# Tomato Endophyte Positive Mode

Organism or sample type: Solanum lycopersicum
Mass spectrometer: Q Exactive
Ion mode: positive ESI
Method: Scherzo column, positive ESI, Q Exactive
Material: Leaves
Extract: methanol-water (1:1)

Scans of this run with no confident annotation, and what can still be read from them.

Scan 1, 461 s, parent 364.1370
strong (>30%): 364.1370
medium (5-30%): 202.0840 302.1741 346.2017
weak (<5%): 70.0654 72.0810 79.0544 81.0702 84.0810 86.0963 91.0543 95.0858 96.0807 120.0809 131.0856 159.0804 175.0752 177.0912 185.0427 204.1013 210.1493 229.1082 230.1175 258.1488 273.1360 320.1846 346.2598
Ion formula C16H23NNaO7+; adduct and structure open. This ion alone may not settle the call.

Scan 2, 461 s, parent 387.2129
strong (>30%): 121.0648 [C8H9O+] 180.1020 [C10H14NO2+]
medium (5-30%): 70.0654 [C4H8N+] 86.0965 [C5H12N+] 100.1121 [C6H14N+] 138.0914 [C8H12NO+]
weak (<5%): 72.0810 [C4H10N+] 76.0218 76.0395 84.0445 84.0810 85.0284 87.0553 88.0393 93.0696 95.0491 112.0756 116.0705 129.1024 140.0706 183.1496 203.0527 207.1388 280.2268 369.3117
C18H31N2O7+; most likely C18H27NO7 as [M+NH4]+. No structure assigned.

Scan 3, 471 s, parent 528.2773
strong (>30%): 86.0965 [C5H12N+]
medium (5-30%): 70.0655 [C4H8N+] 84.0809 [C5H10N+] 142.0613 152.0455 170.0564 238.1195 249.1346 266.0885 266.1146 [C14H18O5+•] 283.1396 [C11H23O8+] 284.0981 [C9H18NO9+] 291.1448 [C13H23O7+] 292.1902 [C17H26NO3+] 309.1556 [C13H25O8+] 319.1400 [C14H23O8+] 334.1505 [C14H24NO8+] 336.1667 [C14H26NO8+] 351.1795 [C19H27O6+] 379.1724 528.2828 [precursor]
weak (<5%): 87.0554 124.0505 125.0346 153.1273 [C10H17O+] 166.0863 [C9H12NO2+] 238.0942 249.0618
Tentative composition C26H42NO10+. A better scan would help confirm this.

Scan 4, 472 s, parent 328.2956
strong (>30%): 70.0654 [C4H8N+] 84.0809 [C5H10N+] 123.1168 [C9H15+] 143.0941 184.1696 [C11H22NO+] 202.1073
medium (5-30%): 72.0811 [C4H10N+] 81.0700 [C6H9+] 86.0965 [C5H12N+] 89.0598 99.0441 [C5H7O2+] 102.0913 [C5H12NO+] 110.0965 [C7H12N+] 120.0808 [C8H10N+] 128.1069 [C7H14NO+] 133.0859 145.0496 159.0652 169.1336 [C9H17N2O+] 190.1248 197.1284 216.1232 243.1461 250.1543 255.2429 [C15H31N2O+ (C3H7NO lost)] 283.1744 284.2690 [C16H34N3O+ (C2H4O lost)] 328.2951 [precursor]
Tentative composition C18H38N3O2+. A better scan would help confirm this.

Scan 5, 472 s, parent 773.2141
strong (>30%): 303.0493 [C15H11O7+]
medium (5-30%): 71.0494 [C4H7O+] 85.0285 [C4H5O2+] 465.1028 [C21H21O12+]
weak (<5%): 97.0284 129.0546 447.3470
C33H41O21+; most likely C33H40O21 as [M+H]+. No structure assigned.
Structure candidates for C33H40O21 [M+H]+, most likely first: CC1OC(OC2C(Oc3c(-c4ccc(O)c(O)c4)oc4cc(OC5OC(CO)C(O)C(O)C5O)cc(O)c4c3=O)OC(CO)C(O)C2O)C(O)C(O)C1O, p=8%; CC1OC(OCC2OC(Oc3c(-c4ccc(O)cc4)oc4cc(O)c(OC5OC(CO)C(O)C(O)C5O)c(O)c4c3=O)C(O)C(O)C2O)C(O)C(O)C1O, p=4%; CC1OC(OCC2OC(Oc3cc(O)c4c(=O)c(OC5OC(CO)C(O)C(O)C5O)c(-c5ccc(O)c(O)c5)oc4c3)C(O)C(O)C2O)C(O)C(O)C1O, p=3%; other, p=85%

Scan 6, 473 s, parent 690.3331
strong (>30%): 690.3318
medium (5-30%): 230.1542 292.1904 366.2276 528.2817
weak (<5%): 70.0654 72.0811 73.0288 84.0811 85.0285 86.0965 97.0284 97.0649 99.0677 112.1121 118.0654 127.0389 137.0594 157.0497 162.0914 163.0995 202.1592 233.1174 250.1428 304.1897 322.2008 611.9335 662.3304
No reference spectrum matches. Tentative formulas, best first: C32H52NO15+ (score 0.74, explains 96%). Under C32H52NO15+: fragment formulas: 528.2817 C26H42NO10+, 366.2276 C20H32NO5+, 304.1897 C18H26NO3+, 292.1904 C17H26NO3+, 250.1428 C14H20NO3+, 233.1174 C14H17O3+, 230.1542 C15H20NO+, 162.0914 C10H12NO+, 97.0284 C5H5O2+, 85.0285 C4H5O2+. Neutral losses: C6H10O5 to 528.2817, C12H20O10 to 366.2276.

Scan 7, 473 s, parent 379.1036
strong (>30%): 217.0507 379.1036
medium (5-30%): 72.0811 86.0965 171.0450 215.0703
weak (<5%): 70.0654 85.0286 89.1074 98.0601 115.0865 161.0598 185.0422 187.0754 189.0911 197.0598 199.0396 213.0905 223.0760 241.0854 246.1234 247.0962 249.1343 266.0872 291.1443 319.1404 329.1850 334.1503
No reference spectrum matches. Formula: undetermined. Neutral losses: C6H10O5 to 217.0507. Small ions: 86.0965 C5H12N+, 72.0811 C4H10N+. Often a marker: 86.0965 (leucine or isoleucine immonium); isomers are possible.

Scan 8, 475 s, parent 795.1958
strong (>30%): 633.1433 [C27H30NaO16+] 795.1958 [precursor]
medium (5-30%): 324.0235 [C15H9NaO7+•] 331.0998 [C12H20NaO9+]
weak (<5%): 70.0655 71.0495 [C4H7O+] 72.0812 84.0809 85.0284 [C4H5O2+] 91.0543 112.1122 121.0650 169.0476 177.0553 [C10H9O3+] 185.0415 [C6H10NaO5+] 303.0489 325.0310 [C15H10NaO7+] 487.0844 [C21H20NaO12+]
C33H40NaO21+; most likely C33H40O21 as [M+Na]+. No structure assigned. Likely class: Flavonoids.
Structure candidates for C33H40O21 [M+Na]+, most likely first: quercetin 3-rutinoside-7-galactoside, CC1OC(OCC2OC(Oc3c(-c4ccc(O)c(O)c4)oc4cc(OC5OC(CO)C(O)C(O)C5O)cc(O)c4c3=O)C(O)C(O)C2O)C(O)C(O)C1O, p=15%; CC1OC(Oc2cc(O)c3c(=O)c(OC4OC(CO)C(O)C(O)C4O)c(-c4ccc(O)c(O)c4)oc3c2)C(O)C(O)C1OC1OC(CO)C(O)C(O)C1O, p=6%; other, p=79%

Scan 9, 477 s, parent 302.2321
strong (>30%): 284.2214 [C16H30NO3+ (H2O lost)]
medium (5-30%): 70.0646 [C4H8N+] 79.0534 [C6H7+] 81.0691 [C6H9+] 86.0955 [C5H12N+] 91.0532 93.0689 95.0481 95.0845 107.0855 [C8H11+] 109.1012 [C8H13+] 116.0706 [C5H10NO2+] 121.0648 [C8H9O+] 121.1012 [C9H13+] 132.0806 [C9H10N+] 137.0233 147.0442 153.0182 159.0918 162.0914 [C10H12NO+] 222.2218 [C15H28N+ (CH4O4 lost)] 229.0496 240.2322 [C15H30NO+ (CH2O3 lost)] 257.0457 266.2110 [C16H28NO2+ (2 H2O lost)] 284.0940 285.1235 302.2327 [precursor]
C16H32NO4+; most likely C16H31NO4 as [M+H]+. No structure assigned.
Structure candidates for C16H31NO4 [M+H]+, most likely first: CC1NC(CCCCCCCC(O)CC(=O)O)CCC1O (in silico), p=18%; other, p=82%

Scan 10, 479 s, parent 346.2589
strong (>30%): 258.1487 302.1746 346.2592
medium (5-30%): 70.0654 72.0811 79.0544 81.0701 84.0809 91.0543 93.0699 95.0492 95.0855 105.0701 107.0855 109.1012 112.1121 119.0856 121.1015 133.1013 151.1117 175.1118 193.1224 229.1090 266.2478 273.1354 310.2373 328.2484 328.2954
C18H36NO5+; most likely C18H35NO5 as [M+H]+. No structure assigned.

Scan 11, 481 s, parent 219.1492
strong (>30%): 131.0491 [C9H7O+ (C4H12N2 lost)] 202.1226 [C13H16NO+ (NH3 lost)]
medium (5-30%): 72.0810 [C4H10N+] 103.0542 [C8H7+] 219.1511 [precursor]
weak (<5%): 85.0284 89.1075 91.0542 97.0284 105.0698 116.9858 123.0440 129.0693 131.0856 137.0597 141.0699 145.1012 159.0805 159.1172 161.0962 173.1322 174.0674 178.0387 189.0910 199.0439 201.0911 201.1271 208.0494
Tentatively Cinnamoyl putrescin, NCCCCNC(=O)C=Cc1ccccc1 (C13H18N2O, [M+H]+).
Structure candidates for C13H18N2O [M+H]+, most likely first: Cinnamoyl putrescin, NCCCCNC(=O)C=Cc1ccccc1, p=66%; other, p=34%

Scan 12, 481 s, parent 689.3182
strong (>30%): 689.3185 [precursor]
medium (5-30%): 72.0810 [C4H10N+] 84.0809 [C5H10N+] 110.0964 [C7H12N+] 112.1121 [C7H14N+] 222.1126 [C12H16NO3+] 661.3235 [C36H45N4O8+ (CO lost)]
weak (<5%): 70.0654 [C4H8N+] 86.0965 [C5H12N+] 99.0679 100.0757 [C5H10NO+] 101.0710 112.0756 [C6H10NO+] 123.0442 [C7H7O2+] 129.1387 [C7H17N2+] 137.0600 [C8H9O2+] 155.1181 [C8H15N2O+] 163.0390 [C9H7O3+] 165.0549 [C9H9O3+] 192.1019 220.0969 [C12H14NO3+] 221.1055 255.0652 [C15H11O4+] 293.1863 [C16H25N2O3+] 369.1439 [C20H21N2O5+] 590.2488 [C32H36N3O8+ (C5H9NO lost)] 644.2926 671.3105 [C37H43N4O8+ (H2O lost)]
Tentative composition C37H45N4O9+.

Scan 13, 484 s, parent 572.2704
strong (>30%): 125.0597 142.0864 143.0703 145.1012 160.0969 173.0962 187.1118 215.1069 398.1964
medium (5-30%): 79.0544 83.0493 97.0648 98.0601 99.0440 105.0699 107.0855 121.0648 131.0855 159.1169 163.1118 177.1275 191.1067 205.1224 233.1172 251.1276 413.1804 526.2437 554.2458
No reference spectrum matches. Tentative formulas, best first: C27H42NO12+ (score 0.78, explains 90%). Under C27H42NO12+: fragment formulas: 413.1804 C20H29O9+, 251.1276 C14H19O4+, 233.1172 C14H17O3+, 215.1069 C14H15O2+, 205.1224 C13H17O2+, 191.1067 C12H15O2+, 187.1118 C13H15O+, 177.1275 C12H17O+, 173.0962 C12H13O+, 163.1118 C11H15O+, 160.0969 C7H14NO3+, 159.1169 C12H15+, 145.1012 C11H13+, 143.0703 C7H11O3+, 131.0855 C10H11+, 125.0597 C7H9O2+, 121.0648 C8H9O+, 107.0855 C8H11+, 105.0699 C8H9+, 99.0440 C5H7O2+, 97.0648 C6H9O+, 83.0493 C5H7O+, 79.0544 C6H7+.

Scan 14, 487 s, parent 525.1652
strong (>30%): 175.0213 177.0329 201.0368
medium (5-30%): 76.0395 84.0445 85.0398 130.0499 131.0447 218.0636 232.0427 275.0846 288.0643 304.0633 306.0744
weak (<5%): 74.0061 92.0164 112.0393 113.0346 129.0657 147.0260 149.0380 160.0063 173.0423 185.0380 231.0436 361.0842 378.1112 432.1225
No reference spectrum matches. Tentative formulas, best first: C22H29N4O9S+ (score 0.09, explains 100%). Small ions: 130.0499 C5H8NO3+, 85.0398 C3H5N2O+, 84.0445 C4H6NO+, 76.0395 C2H6NO2+.

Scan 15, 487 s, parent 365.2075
strong (>30%): 97.0648 [C6H9O+] 163.0391 [C9H7O3+] 173.0234 215.0704 259.0963 277.1068 [C15H17O5+ (C4H12N2 lost)] 347.1970 [C19H27N2O4+ (H2O lost)]
medium (5-30%): 72.0811 [C4H10N+] 79.0544 [C6H7+] 89.1074 [C4H13N2+] 159.0441 [C10H7O2+] 161.0235 [C9H5O3+] 303.1781 321.1888 329.1856 [C19H25N2O3+ (2 H2O lost)] 330.1699 [C19H24NO4+ (H2O + NH3 lost)] 365.2089 [precursor]
weak (<5%): 98.9753 115.0866 116.9856 135.0439 145.0285 [C9H5O2+] 185.0592 237.0287 239.0229 241.0857 302.1743 348.1809 [C19H26NO5+ (NH3 lost)]
Tentative composition C19H29N2O5+. This ion alone may not settle the call.

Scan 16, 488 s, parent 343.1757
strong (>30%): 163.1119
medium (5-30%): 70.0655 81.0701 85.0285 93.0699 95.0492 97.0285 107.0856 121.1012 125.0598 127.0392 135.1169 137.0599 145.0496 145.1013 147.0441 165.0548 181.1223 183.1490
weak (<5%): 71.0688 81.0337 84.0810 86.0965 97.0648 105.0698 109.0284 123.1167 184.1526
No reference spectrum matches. Tentative formulas, best first: C18H23N4O3+ (score 0.12, explains 93%). Neutral losses: C6H10O5 to 181.1223, C6H12O6 to 163.1119. Small ions: 163.1119 C11H15O+, 145.1013 C11H13+, 145.0496 C6H9O4+, 135.1169 C10H15+, 127.0392 C6H7O3+, 125.0598 C7H9O2+, 121.1012 C9H13+, 107.0856 C8H11+, 97.0285 C5H5O2+, 95.0492 C6H7O+, 93.0699 C7H9+, 85.0285 C4H5O2+, 81.0701 C6H9+, 70.0655 C4H8N+. Often a marker: 70.0655 (proline immonium); isomers are possible.

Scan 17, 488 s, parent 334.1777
strong (>30%): 120.0575 [C5H11ClN+]
medium (5-30%): 81.0701 [C6H9+] 123.1169 [C9H15+] 334.1780 [precursor]
weak (<5%): 80.0264 84.0810 95.0854 115.0391 136.0619 146.0731
C16H29ClNO4+; most likely C16H28ClNO4 as [M+H]+. No structure assigned.
Structure candidates for C16H28ClNO4 [M+H]+, most likely first: CC1(C)CC(OC(=O)CCCC(=O)O)CC(C)(C)N1CCCl (in silico), p=14%; other, p=86%

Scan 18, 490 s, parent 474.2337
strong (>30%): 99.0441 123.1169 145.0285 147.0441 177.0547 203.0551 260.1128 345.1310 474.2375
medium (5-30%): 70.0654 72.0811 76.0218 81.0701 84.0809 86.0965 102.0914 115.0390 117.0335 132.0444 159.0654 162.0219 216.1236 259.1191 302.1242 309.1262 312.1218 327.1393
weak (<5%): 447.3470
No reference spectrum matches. Formula: undetermined. Small ions: 159.0654 C7H11O4+, 123.1169 C9H15+, 115.0390 C5H7O3+, 102.0914 C5H12NO+, 99.0441 C5H7O2+, 86.0965 C5H12N+, 84.0809 C5H10N+, 81.0701 C6H9+, 72.0811 C4H10N+, 70.0654 C4H8N+. Often a marker: 86.0965 (leucine or isoleucine immonium), 84.0809 (lysine or pipecolate immonium); isomers are possible.

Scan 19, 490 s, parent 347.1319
strong (>30%): 97.0648 [C6H9O+] 163.0391 [C9H7O3+] 215.0704 259.0963 301.1252 [C12H22NaO7+ (CH2O2 lost)] 347.1317 [precursor]
medium (5-30%): 72.0811 79.0544 [C6H7+] 89.1074 161.0234 [C9H5O3+] 173.0234 185.0786 [C7H14NaO4+] 189.0547 [C11H9O3+] 203.0526 [C6H12NaO6+] 329.1853 330.1700
weak (<5%): 98.0601 115.0867 135.0442 145.0287 159.0443 [C10H7O2+] 161.0600 185.0423 185.0600 241.0861 285.1309 302.1744 303.1775
C13H24NaO9+; most likely C13H24O9 as [M+Na]+. No structure assigned. A better scan would help confirm this.
